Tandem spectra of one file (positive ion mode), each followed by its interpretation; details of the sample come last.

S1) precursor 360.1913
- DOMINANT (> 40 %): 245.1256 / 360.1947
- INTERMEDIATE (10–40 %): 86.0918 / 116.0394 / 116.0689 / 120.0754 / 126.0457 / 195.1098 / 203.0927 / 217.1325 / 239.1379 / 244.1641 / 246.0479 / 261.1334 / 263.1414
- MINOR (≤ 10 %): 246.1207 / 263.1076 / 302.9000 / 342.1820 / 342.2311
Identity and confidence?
Ion formula probably C19H26N3O4+. RT = 137 s.
Peak assignments: 116.0689 C5H10NO2+; 120.0754 C3H10N3O2+; 217.1325 C13H17N2O+ (loss of C6H9NO3); 239.1379 C12H19N2O3+ (loss of C7H7NO); 244.1641 C11H22N3O3+ (loss of C8H4O); 245.1256 C14H17N2O2+ (loss of C5H9NO2); 246.0479 C11H8N3O4+ (loss of C8H18); 246.1207 C13H16N3O2+ (loss of C6H10O2); 263.1076 C18H15O2+ (loss of CH11N3O2); 342.1820 C19H24N3O3+ (loss of H2O); 360.1947 C19H26N3O4+ (precursor)
Candidates for C19H25N3O4 [M+H]+, with the chance of each: Pro-Phe-Pro, O=C(NC(Cc1ccccc1)C(=O)N1CCCC1C(=O)O)C1CCCN1 0.46; Phe-Pro-Pro, NC(Cc1ccccc1)C(=O)N1CCCC1C(=O)N1CCCC1C(=O)O 0.05; something else 0.49

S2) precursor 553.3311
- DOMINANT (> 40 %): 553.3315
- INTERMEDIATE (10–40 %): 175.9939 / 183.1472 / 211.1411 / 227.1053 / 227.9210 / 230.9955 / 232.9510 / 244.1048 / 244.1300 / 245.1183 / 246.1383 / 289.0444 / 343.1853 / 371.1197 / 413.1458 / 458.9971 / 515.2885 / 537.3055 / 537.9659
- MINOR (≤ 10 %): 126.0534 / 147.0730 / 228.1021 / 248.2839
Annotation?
Ion formula probably C26H45N6O7+. A better scan would help confirm this. RT = 140 s.
Peak assignments: 126.0534 C6H8NO2+; 175.9939 C3H2N3O6+; 228.1021 C14H14NO2+; 537.3055 C25H41N6O7+ (loss of CH4); 553.3315 C26H45N6O7+ (precursor)
Candidates for C26H44N6O7 [M+H]+, with the chance of each: CC(C)CC(N)C(=O)N1CCCC1C(=O)NC(C(=O)N1CCCC1C(=O)NC(CCC(N)=O)C(=O)O)C(C)C 0.24; something else 0.76

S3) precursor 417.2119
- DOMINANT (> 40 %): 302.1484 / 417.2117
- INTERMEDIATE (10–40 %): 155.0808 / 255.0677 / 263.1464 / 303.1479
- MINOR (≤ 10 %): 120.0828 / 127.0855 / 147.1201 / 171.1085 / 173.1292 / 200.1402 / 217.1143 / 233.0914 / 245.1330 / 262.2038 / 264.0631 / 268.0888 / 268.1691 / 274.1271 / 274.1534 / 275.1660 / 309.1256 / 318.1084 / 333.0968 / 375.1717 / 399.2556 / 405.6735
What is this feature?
Likely formula C21H28N4O5 ([M+H]+, ion C21H29N4O5+). Class: Polypeptides. A better scan would help confirm this. RT = 155 s.
Peak assignments: 127.0855 C6H11N2O+; 155.0808 C7H11N2O2+; 173.1292 C8H17N2O2+; 233.0914 C12H13N2O3+ (loss of C9H16N2O2); 245.1330 C19H17+ (loss of C2H12N4O5); 264.0631 C11H10N3O5+ (loss of C10H19N); 268.0888 C11H14N3O5+ (loss of C10H15N); 268.1691 C18H22NO+ (loss of C3H7N3O4); 274.1534 C15H20N3O2+ (loss of C6H9NO3); 302.1484 C16H20N3O3+ (loss of C5H9NO2); 303.1479 C20H19N2O+ (loss of CH10N2O4); 309.1256 C18H17N2O3+ (loss of C3H12N2O2); 318.1084 C15H16N3O5+ (loss of C6H13N); 417.2117 C21H29N4O5+ (precursor)
Candidates for C21H28N4O5 [M+H]+, with the chance of each: NCC(=O)N1CCCC1C(=O)NC(Cc1ccccc1)C(=O)N1CCCC1C(=O)O (in silico) 0.14; something else 0.86

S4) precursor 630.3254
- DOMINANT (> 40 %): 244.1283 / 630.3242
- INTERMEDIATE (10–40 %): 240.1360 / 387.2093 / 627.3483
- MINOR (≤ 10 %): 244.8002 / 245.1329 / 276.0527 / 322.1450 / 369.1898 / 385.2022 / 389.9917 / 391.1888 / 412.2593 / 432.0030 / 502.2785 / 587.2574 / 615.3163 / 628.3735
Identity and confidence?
Likely formula C30H43N7O8 ([M+H]+, ion C30H44N7O8+). A better scan would help confirm this. RT = 139 s.
Candidates for C30H43N7O8 [M+H]+, with the chance of each: NCCCCC(NC(=O)C1CCC(=O)N1)C(=O)NC(Cc1ccccc1)C(=O)N1CCCC1C(=O)NC(CCC(N)=O)C(=O)O (in silico) 0.19; something else 0.81

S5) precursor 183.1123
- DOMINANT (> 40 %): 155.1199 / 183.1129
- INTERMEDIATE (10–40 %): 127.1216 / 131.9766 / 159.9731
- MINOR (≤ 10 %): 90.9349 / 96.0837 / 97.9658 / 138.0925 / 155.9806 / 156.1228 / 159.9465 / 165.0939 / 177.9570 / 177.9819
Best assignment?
Composition C9H15N2O2+; not identified further. A better scan would help confirm this. RT = 144 s

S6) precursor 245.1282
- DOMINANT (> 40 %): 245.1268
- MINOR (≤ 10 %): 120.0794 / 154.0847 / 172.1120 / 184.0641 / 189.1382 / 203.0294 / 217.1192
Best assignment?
Likely formula C14H16N2O2 ([M+H]+, ion C14H17N2O2+). RT = 162 s.
Peak assignments: 120.0794 C8H10N+ (loss of C6H7NO2); 154.0847 C8H12NO2+ (loss of C6H5N); 172.1120 C12H14N+ (loss of C2H3NO2); 189.1382 C12H17N2+ (loss of C2O2); 245.1268 C14H17N2O2+ (precursor)
Candidates for C14H16N2O2 [M+H]+, with the chance of each: cyclo(L-Phe-D-Pro), O=C1NC(Cc2ccccc2)C(=O)N2CCCC12 0.21; something else 0.79

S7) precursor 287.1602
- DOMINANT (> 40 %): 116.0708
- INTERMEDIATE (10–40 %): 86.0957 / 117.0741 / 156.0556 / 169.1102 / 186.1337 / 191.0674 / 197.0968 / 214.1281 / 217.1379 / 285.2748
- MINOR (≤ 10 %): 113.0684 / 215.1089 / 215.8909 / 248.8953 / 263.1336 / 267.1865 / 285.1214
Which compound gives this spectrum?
Likely formula C13H22N2O5 ([M+H]+, ion C13H23N2O5+). A better scan would help confirm this. RT = 147 s.
Peak assignments: 86.0957 C5H12N+; 116.0708 C5H10NO2+ (loss of C8H13NO3)

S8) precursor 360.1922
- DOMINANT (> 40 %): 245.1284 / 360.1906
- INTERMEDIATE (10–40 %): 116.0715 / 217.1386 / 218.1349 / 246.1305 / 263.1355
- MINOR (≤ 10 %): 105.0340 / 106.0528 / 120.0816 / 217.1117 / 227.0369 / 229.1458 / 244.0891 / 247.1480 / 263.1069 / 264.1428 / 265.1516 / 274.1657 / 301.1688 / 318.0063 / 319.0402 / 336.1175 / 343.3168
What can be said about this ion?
Tentatively Pro-Phe-Pro, O=C(NC(Cc1ccccc1)C(=O)N1CCCC1C(=O)O)C1CCCN1 or a related isomer (C19H25N3O4, [M+H]+). Class: Polypeptides. RT = 142 s.
Peak assignments: 105.0340 C7H5O+; 116.0715 C5H10NO2+; 120.0816 C8H10N+; 245.1284 C14H17N2O2+ (loss of C5H9NO2); 263.1355 C14H19N2O3+ (loss of C5H7NO); 360.1906 C19H26N3O4+ (precursor)
Candidates for C19H25N3O4 [M+H]+, with the chance of each: Pro-Phe-Pro, O=C(NC(Cc1ccccc1)C(=O)N1CCCC1C(=O)O)C1CCCN1 0.70; Phe-Pro-Pro, NC(Cc1ccccc1)C(=O)N1CCCC1C(=O)N1CCCC1C(=O)O 0.08; something else 0.22

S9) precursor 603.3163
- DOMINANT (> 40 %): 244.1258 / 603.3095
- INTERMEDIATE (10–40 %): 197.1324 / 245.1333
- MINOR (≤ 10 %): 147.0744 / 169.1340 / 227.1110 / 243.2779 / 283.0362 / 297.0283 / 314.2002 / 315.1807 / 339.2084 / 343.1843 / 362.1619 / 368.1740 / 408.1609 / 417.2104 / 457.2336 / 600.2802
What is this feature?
Tentatively CC(C)C(N)C(=O)N1CCCC1C(=O)NC(Cc1ccc(O)cc1)C(=O)N1CCCC1C(=O)NC(CCC(N)=O)C(=O)O or a related isomer (C29H42N6O8, [M+H]+). Class: Polypeptides. A better scan would help confirm this. RT = 133 s.
Peak assignments: 169.1340 C9H17N2O+; 197.1324 C15H17+; 243.2779 C15H35N2+; 314.2002 C10H28N5O6+; 603.3095 C29H43N6O8+ (precursor)
Candidates for C29H42N6O8 [M+H]+, with the chance of each: CC(C)C(N)C(=O)N1CCCC1C(=O)NC(Cc1ccc(O)cc1)C(=O)N1CCCC1C(=O)NC(CCC(N)=O)C(=O)O 0.59; something else 0.41

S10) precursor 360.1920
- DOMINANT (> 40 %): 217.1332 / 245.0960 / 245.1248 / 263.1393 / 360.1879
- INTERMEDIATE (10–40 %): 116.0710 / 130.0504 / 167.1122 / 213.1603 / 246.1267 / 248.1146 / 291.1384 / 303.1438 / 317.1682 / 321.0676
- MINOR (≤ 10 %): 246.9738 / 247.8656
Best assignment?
Ion formula probably C19H26N3O4+. RT = 136 s.
Peak assignments: 116.0710 C5H10NO2+; 130.0504 C5H8NO3+; 213.1603 C11H21N2O2+ (loss of C8H5NO2); 217.1332 C13H17N2O+ (loss of C6H9NO3); 245.0960 C18H13O+ (loss of CH13N3O3); 245.1248 C14H17N2O2+ (loss of C5H9NO2); 263.1393 C14H19N2O3+ (loss of C5H7NO); 360.1879 C19H26N3O4+ (precursor)
Candidates for C19H25N3O4 [M+H]+, with the chance of each: Pro-Phe-Pro, O=C(NC(Cc1ccccc1)C(=O)N1CCCC1C(=O)O)C1CCCN1 0.37; Pro-Pro-Phe, O=C(O)C(Cc1ccccc1)NC(=O)C1CCCN1C(=O)C1CCCN1 0.05; something else 0.58

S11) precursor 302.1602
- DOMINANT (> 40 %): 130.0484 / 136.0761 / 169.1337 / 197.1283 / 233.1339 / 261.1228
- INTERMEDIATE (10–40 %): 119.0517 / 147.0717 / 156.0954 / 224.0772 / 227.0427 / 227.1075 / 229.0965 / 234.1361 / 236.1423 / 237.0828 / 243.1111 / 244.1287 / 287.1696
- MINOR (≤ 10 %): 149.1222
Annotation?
Ion formula probably C14H24NO6+. A better scan would help confirm this. Some main peaks are unassigned, so the spectrum may be mixed. RT = 135 s

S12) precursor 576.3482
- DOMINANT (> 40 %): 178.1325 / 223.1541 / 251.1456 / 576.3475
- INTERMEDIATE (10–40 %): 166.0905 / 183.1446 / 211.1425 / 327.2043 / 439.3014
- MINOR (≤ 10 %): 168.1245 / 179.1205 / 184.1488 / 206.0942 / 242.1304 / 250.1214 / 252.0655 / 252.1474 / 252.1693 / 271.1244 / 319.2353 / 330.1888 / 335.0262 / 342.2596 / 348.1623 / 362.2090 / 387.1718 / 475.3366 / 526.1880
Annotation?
Likely formula C28H45N7O6 ([M+H]+, ion C28H46N7O6+). Class: Polypeptides. A better scan would help confirm this. RT = 165 s.
Peak assignments: 168.1245 C7H14N5+; 178.1325 C10H16N3+; 206.0942 C15H12N+; 211.1425 C11H19N2O2+; 242.1304 C14H16N3O+; 250.1214 C17H16NO+; 252.1693 C13H22N3O2+; 271.1244 C19H15N2+; 362.2090 C19H28N3O4+; 387.1718 C18H23N6O4+ (loss of C10H23NO2); 475.3366 C25H43N6O3+ (loss of C3H3NO3); 576.3475 C28H46N7O6+ (precursor)
Candidates for C28H45N7O6 [M+H]+, with the chance of each: CC(C)CC(NC(=O)C1CCCN1C(=O)C(CC(C)C)NC(=O)C(N)Cc1cnc[nH]1)C(=O)N1CCCC1C(=O)O 0.30; CCC(C)C(NC(=O)C1CCCN1C(=O)C(NC(=O)C(N)Cc1cnc[nH]1)C(C)CC)C(=O)N1CCCC1C(=O)O (in silico) 0.03; CCC(C)C(NC(=O)C(N)Cc1cnc[nH]1)C(=O)N1CCCC1C(=O)NC(CC(C)C)C(=O)N1CCCC1C(=O)O (in silico) 0.03; something else 0.64

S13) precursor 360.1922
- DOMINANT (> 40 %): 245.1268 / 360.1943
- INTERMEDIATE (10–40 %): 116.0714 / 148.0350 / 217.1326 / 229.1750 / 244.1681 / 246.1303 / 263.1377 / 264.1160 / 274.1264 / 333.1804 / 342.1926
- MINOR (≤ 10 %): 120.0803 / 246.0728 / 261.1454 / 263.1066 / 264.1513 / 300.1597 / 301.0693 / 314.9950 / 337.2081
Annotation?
Tentatively Pro-Phe-Pro, O=C(NC(Cc1ccccc1)C(=O)N1CCCC1C(=O)O)C1CCCN1 or a related isomer (C19H25N3O4, [M+H]+). Class: Polypeptides. RT = 138 s.
Peak assignments: 116.0714 C5H10NO2+; 120.0803 C8H10N+; 148.0350 C3H6N3O4+; 217.1326 C13H17N2O+ (loss of C6H9NO3); 244.1681 C16H22NO+ (loss of C3H4N2O3); 245.1268 C14H17N2O2+ (loss of C5H9NO2); 246.0728 C13H12NO4+ (loss of C6H14N2); 261.1454 C16H21O3+ (loss of C3H5N3O); 263.1066 C18H15O2+ (loss of CH11N3O2); 263.1377 C14H19N2O3+ (loss of C5H7NO); 264.1513 C17H18N3+ (loss of C2H8O4); 300.1597 C18H22NO3+ (loss of CH4N2O); 333.1804 C18H25N2O4+ (loss of HCN); 360.1943 C19H26N3O4+ (precursor)
Candidates for C19H25N3O4 [M+H]+, with the chance of each: Pro-Phe-Pro, O=C(NC(Cc1ccccc1)C(=O)N1CCCC1C(=O)O)C1CCCN1 0.67; Phe-Pro-Pro, NC(Cc1ccccc1)C(=O)N1CCCC1C(=O)N1CCCC1C(=O)O 0.08; something else 0.25

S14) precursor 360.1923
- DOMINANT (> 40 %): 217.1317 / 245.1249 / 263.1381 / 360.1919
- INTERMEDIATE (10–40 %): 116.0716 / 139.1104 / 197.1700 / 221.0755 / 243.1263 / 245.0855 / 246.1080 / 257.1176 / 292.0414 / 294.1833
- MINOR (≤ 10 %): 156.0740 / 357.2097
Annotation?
Tentatively Pro-Phe-Pro, O=C(NC(Cc1ccccc1)C(=O)N1CCCC1C(=O)O)C1CCCN1 or a related isomer (C19H25N3O4, [M+H]+). Class: Polypeptides. A better scan would help confirm this. RT = 134 s.
Peak assignments: 116.0716 C5H10NO2+; 139.1104 C9H15O+; 217.1317 C13H17N2O+ (loss of C6H9NO3); 245.1249 C14H17N2O2+ (loss of C5H9NO2); 257.1176 C16H17O3+ (loss of C3H9N3O); 263.1381 C14H19N2O3+ (loss of C5H7NO); 294.1833 C15H24N3O3+ (loss of C4H2O); 360.1919 C19H26N3O4+ (precursor)
Candidates for C19H25N3O4 [M+H]+, with the chance of each: Pro-Phe-Pro, O=C(NC(Cc1ccccc1)C(=O)N1CCCC1C(=O)O)C1CCCN1 0.65; Phe-Pro-Pro, NC(Cc1ccccc1)C(=O)N1CCCC1C(=O)N1CCCC1C(=O)O 0.07; something else 0.28

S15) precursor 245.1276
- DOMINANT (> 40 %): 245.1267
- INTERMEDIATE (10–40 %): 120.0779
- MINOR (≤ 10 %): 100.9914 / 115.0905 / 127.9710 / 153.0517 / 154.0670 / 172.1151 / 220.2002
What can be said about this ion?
Composition C14H17N2O2+; not identified further. A better scan would help confirm this. RT = 161 s

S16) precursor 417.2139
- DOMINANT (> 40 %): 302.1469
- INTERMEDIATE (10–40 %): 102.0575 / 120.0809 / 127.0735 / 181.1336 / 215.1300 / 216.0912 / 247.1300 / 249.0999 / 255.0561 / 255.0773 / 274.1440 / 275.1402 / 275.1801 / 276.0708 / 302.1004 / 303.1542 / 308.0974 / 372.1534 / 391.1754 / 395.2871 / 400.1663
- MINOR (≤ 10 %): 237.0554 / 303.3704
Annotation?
Likely formula C21H28N4O5 ([M+H]+, ion C21H29N4O5+). A better scan would help confirm this. RT = 154 s.
Peak assignments: 120.0809 C8H10N+; 181.1336 C10H17N2O+; 249.0999 C11H13N4O3+ (loss of C10H16O2); 274.1440 C16H20NO3+ (loss of C5H9N3O2); 302.1004 C16H16NO5+ (loss of C5H13N3); 302.1469 C16H20N3O3+ (loss of C5H9NO2); 372.1534 C19H22N3O5+ (loss of C2H7N)
Candidates for C21H28N4O5 [M+H]+, with the chance of each: NCC(=O)N1CCCC1C(=O)NC(Cc1ccccc1)C(=O)N1CCCC1C(=O)O (in silico) 0.13; something else 0.87

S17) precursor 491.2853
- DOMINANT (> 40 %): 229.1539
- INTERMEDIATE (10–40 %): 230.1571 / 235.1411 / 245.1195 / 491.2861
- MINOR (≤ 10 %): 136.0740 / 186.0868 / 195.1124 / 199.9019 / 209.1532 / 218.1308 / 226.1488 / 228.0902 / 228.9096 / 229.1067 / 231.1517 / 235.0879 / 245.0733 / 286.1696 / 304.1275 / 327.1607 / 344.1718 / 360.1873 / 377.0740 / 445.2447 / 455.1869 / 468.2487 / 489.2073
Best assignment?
Likely formula C25H38N4O6 ([M+H]+, ion C25H39N4O6+). A better scan would help confirm this. RT = 166 s.
Peak assignments: 229.1539 C11H21N2O3+; 445.2447 C23H33N4O5+ (loss of C2H6O); 491.2861 C25H39N4O6+ (precursor)
Candidates for C25H38N4O6 [M+H]+, with the chance of each: tyrosyl-l-valyl-l-prolyl-l-leucine, CC(C)CC(NC(=O)C1CCCN1C(=O)C(NC(=O)C(N)Cc1ccc(O)cc1)C(C)C)C(=O)O 0.25; CCC(C)C(NC(=O)C1CCCN1C(=O)C(NC(=O)C(N)Cc1ccc(O)cc1)C(C)C)C(=O)O (in silico) 0.06; something else 0.69

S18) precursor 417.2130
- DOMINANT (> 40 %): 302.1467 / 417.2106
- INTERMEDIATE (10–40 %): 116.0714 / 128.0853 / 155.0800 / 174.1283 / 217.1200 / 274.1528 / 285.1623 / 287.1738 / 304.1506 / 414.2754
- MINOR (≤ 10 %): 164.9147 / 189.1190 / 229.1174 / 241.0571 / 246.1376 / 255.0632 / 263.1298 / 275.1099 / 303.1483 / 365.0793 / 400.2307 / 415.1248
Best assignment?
Likely formula C21H28N4O5 ([M+H]+, ion C21H29N4O5+). Class: Polypeptides. A better scan would help confirm this. RT = 152 s.
Peak assignments: 116.0714 C5H10NO2+; 155.0800 C7H11N2O2+; 174.1283 C12H16N+; 229.1174 C10H17N2O4+ (loss of C11H12N2O); 255.0632 C15H11O4+ (loss of C6H18N4O); 274.1528 C15H20N3O2+ (loss of C6H9NO3); 275.1099 C13H15N4O3+ (loss of C8H14O2); 287.1738 C17H23N2O2+ (loss of C4H6N2O3); 302.1467 C16H20N3O3+ (loss of C5H9NO2); 304.1506 C17H22NO4+ (loss of C4H7N3O); 417.2106 C21H29N4O5+ (precursor)
Candidates for C21H28N4O5 [M+H]+, with the chance of each: NCC(=O)N1CCCC1C(=O)NC(Cc1ccccc1)C(=O)N1CCCC1C(=O)O (in silico) 0.14; something else 0.86

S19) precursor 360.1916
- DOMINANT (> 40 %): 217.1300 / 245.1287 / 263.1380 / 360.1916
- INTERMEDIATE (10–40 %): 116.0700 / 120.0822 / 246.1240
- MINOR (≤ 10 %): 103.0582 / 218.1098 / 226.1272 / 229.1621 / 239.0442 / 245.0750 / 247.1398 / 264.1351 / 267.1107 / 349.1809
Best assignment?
Tentatively Pro-Phe-Pro, O=C(NC(Cc1ccccc1)C(=O)N1CCCC1C(=O)O)C1CCCN1 or a related isomer (C19H25N3O4, [M+H]+). RT = 143 s.
Peak assignments: 116.0700 C5H10NO2+; 245.1287 C14H17N2O2+ (loss of C5H9NO2); 263.1380 C14H19N2O3+ (loss of C5H7NO); 360.1916 C19H26N3O4+ (precursor)
Candidates for C19H25N3O4 [M+H]+, with the chance of each: Pro-Phe-Pro, O=C(NC(Cc1ccccc1)C(=O)N1CCCC1C(=O)O)C1CCCN1 0.69; Phe-Pro-Pro, NC(Cc1ccccc1)C(=O)N1CCCC1C(=O)N1CCCC1C(=O)O 0.08; something else 0.23

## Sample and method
Species: Staphylococcus aureus
Acquired on: maXis
Preparation in this study: Extraction with 50/50 ethyl acetate/methanol, cleanup on Oasis HLB SPE cartridges (30 mg), LC-MS/MS on a maXis instrument.
Extract: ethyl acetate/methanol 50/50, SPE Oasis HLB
Clinical group: atopic dermatitis
Material: bacterial isolate extract
Data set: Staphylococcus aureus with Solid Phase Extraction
Keywords: metabolomics, LC-MS
